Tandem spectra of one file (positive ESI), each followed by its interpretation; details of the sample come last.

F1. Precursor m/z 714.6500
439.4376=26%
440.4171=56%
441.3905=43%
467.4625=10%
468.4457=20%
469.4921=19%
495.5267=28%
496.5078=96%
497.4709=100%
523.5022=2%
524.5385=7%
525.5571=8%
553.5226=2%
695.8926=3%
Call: Tentative composition C43H86NO6+. The selected precursor is its M+2 isotope peak. RT = 1560 s

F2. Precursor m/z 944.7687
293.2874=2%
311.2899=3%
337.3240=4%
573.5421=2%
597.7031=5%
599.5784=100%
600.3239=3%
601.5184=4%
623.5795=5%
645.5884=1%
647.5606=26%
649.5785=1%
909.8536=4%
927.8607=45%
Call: Tentative composition C61H102NO6+. A better scan would help confirm this. RT = 1591 s

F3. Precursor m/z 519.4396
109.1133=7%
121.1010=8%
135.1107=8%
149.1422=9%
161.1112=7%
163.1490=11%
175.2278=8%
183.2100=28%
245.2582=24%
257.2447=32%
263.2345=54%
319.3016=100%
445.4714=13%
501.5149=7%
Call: Composition C33H59O4+; not identified further. A better scan would help confirm this. RT = 1567 s

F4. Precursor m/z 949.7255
351.3130=3%
599.6525=3%
621.5604=57% (C43H73O2+)
622.5895=3%
623.5161=3%
645.5298=100%
646.4843=8%
647.5983=3%
667.5429=10%
669.5461=72% (C43H73O5+)
670.6464=4%
671.5517=13%
931.9229=4%
Call: Composition C61H98NaO6+; not identified further. Class: Glycerolipids. A better scan would help confirm this. RT = 1594 s

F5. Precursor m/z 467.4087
95.0853=72% (C7H11+)
97.1010=14% (C7H13+)
109.1011=58% (C8H13+)
111.1167=8% (C8H15+)
123.1168=23% (C9H15+)
137.1326=9% (C10H17+)
151.1480=2%
155.1431=6% (C10H19O+)
165.1639=7% (C12H21+)
183.1744=31% (C12H23O+)
193.1948=3% (C14H25+)
211.2057=20% (C14H27O+)
239.2374=1%
467.4091=100% (precursor)
Call: Tentative composition C29H55O4+. Class: Glycerolipids. RT = 1563 s

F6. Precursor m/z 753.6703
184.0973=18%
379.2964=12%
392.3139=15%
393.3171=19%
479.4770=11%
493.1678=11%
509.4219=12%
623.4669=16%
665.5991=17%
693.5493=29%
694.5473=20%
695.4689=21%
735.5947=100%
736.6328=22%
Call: Tentative composition C45H89N2O6+. Another ion of the same compound would help confirm this. RT = 1561 s

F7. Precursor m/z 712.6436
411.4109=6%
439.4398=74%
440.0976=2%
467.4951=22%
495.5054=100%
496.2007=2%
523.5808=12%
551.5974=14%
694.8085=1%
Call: Composition C43H86NO6+; not identified further. A better scan would help confirm this. RT = 1565 s

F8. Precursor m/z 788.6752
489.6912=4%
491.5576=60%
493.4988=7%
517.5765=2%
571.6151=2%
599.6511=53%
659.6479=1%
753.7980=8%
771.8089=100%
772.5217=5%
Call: Tentative composition C49H90NO6+. RT = 1533 s

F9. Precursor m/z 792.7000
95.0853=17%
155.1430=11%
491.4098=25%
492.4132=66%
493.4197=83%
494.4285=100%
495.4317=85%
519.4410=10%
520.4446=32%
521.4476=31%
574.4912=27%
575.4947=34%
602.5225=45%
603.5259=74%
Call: By mass alone: 155.1430 C10H19O+, 95.0853 C7H11+. RT = 1568 s

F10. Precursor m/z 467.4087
95.0853=42% (C7H11+)
97.1009=9% (C7H13+)
109.1010=34% (C8H13+)
111.1167=5% (C8H15+)
123.1168=15% (C9H15+)
137.1325=6% (C10H17+)
151.1480=1%
155.1430=5% (C10H19O+)
165.1638=4% (C12H21+)
183.1744=23% (C12H23O+)
193.1950=3% (C14H25+)
211.2057=17% (C14H27O+)
239.2366=1%
467.4092=100% (precursor)
Call: Tentative composition C29H55O4+. Class: Glycerolipids. RT = 1596 s

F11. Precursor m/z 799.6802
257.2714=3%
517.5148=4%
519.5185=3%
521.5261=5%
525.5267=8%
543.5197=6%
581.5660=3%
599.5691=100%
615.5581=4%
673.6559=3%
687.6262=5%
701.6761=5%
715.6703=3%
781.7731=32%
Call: Tentative composition C51H91O6+. Another ion of the same compound would help confirm this. Much of the strong signal is not assigned to this ion. RT = 1574 s

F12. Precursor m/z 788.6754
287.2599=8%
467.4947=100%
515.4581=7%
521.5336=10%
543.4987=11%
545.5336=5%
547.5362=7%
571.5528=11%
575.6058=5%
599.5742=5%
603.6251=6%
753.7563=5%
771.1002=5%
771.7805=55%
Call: Tentative composition C49H90NO6+. A better scan would help confirm this. RT = 1557 s

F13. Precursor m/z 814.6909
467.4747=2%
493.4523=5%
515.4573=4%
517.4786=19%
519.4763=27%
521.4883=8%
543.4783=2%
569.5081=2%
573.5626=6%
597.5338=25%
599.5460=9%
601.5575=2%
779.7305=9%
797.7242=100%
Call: Tentative composition C51H92NO6+. A better scan would help confirm this. Much of the strong signal is not assigned to this ion. RT = 1553 s

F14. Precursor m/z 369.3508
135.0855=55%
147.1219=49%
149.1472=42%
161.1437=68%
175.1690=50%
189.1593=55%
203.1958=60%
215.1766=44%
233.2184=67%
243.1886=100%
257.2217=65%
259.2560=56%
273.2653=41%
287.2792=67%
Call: Tentative composition C27H45+. A better scan would help confirm this. Much of the strong signal is not assigned to this ion. RT = 1529 s

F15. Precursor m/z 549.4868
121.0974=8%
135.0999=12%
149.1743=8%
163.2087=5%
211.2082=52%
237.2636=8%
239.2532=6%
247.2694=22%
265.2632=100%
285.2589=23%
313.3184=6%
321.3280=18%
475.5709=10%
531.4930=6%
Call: Tentative composition C35H65O4+. RT = 1598 s

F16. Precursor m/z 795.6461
95.0853=2% (C7H11+)
155.1430=1% (C10H19O+)
491.4098=8% (C31H55O4+)
493.4254=11% (C31H57O4+)
494.4278=1%
513.3917=8%
515.4070=11% (C31H56NaO4+)
519.4409=4% (C33H59O4+)
541.4227=4% (C33H58NaO4+)
573.4878=3% (C37H65O4+)
595.4698=4% (C37H64NaO4+)
601.5187=6% (C39H69O4+ loss of C10H19NaO2)
623.5013=7% (C39H68NaO4+ loss of C10H20O2)
795.6473=100% (precursor)
Call: Tentative composition C49H88NaO6+. RT = 1569 s

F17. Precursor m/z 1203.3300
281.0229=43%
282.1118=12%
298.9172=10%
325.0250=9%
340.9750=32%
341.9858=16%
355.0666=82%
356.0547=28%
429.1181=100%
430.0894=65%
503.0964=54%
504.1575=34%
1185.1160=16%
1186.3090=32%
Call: Likely siloxane background ion. A better scan would help confirm this. RT = 1554 s

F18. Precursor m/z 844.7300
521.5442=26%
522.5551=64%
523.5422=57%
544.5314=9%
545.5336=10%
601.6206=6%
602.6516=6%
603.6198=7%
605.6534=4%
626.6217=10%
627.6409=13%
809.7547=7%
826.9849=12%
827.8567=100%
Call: Tentative composition C53H96NO6+. The selected precursor is its M+2 isotope peak. RT = 1594 s

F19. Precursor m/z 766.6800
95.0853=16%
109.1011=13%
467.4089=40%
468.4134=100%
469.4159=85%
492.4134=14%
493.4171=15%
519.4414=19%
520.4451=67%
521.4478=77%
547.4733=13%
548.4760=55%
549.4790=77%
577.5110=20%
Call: Composition C47H90NO6+; not identified further. The selected precursor is its M+2 isotope peak. RT = 1565 s

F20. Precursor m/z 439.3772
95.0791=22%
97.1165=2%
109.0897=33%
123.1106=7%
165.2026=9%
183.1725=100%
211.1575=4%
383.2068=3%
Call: Tentative composition C27H51O4+. A better scan would help confirm this. RT = 1558 s

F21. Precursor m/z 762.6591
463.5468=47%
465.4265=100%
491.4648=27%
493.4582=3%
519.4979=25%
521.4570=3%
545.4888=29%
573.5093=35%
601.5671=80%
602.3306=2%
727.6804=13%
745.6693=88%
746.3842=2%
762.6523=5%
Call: Composition C47H88NO6+; not identified further. A better scan would help confirm this. RT = 1528 s

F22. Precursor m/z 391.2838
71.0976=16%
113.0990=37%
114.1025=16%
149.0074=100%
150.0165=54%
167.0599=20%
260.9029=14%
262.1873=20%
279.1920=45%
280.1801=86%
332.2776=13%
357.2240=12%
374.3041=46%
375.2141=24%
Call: Composition C24H39O4+; not identified further. A better scan would help confirm this. Much of the strong signal is not assigned to this ion. RT = 1551 s

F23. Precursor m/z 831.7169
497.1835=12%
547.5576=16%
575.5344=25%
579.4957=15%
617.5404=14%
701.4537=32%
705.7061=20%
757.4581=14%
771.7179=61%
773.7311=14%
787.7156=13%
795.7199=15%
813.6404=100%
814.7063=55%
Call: Tentative composition C51H95N2O6+. Another ion of the same compound would help confirm this. RT = 1571 s

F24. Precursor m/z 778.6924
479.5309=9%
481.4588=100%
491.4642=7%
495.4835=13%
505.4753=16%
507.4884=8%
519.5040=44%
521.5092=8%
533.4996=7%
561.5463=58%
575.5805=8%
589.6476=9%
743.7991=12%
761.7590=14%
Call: Composition C48H92NO6+; not identified further. A better scan would help confirm this. RT = 1586 s

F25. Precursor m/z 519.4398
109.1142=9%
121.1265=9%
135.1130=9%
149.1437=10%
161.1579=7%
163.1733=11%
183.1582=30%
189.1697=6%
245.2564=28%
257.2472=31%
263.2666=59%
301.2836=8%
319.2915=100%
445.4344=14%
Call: Tentative composition C33H59O4+. A better scan would help confirm this. RT = 1602 s

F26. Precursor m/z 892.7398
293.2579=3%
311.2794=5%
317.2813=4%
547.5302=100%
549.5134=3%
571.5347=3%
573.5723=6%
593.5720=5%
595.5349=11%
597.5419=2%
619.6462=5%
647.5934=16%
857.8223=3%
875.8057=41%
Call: Tentative composition C57H98NO6+. A better scan would help confirm this. RT = 1585 s

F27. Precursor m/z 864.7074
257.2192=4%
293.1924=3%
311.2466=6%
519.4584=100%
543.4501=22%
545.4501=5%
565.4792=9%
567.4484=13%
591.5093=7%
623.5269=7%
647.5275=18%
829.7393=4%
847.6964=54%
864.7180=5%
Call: Tentative composition C55H94NO6+. RT = 1549 s

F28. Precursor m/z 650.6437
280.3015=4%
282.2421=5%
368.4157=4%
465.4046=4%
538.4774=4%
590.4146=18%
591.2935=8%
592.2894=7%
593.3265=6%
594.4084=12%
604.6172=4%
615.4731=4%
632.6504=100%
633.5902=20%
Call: Composition C42H84NO3+; not identified further. A better scan would help confirm this. RT = 1531 s

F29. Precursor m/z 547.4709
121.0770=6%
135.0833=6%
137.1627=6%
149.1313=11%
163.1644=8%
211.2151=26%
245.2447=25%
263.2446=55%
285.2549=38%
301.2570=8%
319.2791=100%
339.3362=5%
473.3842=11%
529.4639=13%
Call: Composition C35H63O4+; not identified further. A better scan would help confirm this. RT = 1568 s

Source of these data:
Species: Homo sapiens
Mass spectrometer: LTQ Velos ETD
Run details: method: LC-MS/MS lipidomics, positive mode; material: blood plasma
Dataset: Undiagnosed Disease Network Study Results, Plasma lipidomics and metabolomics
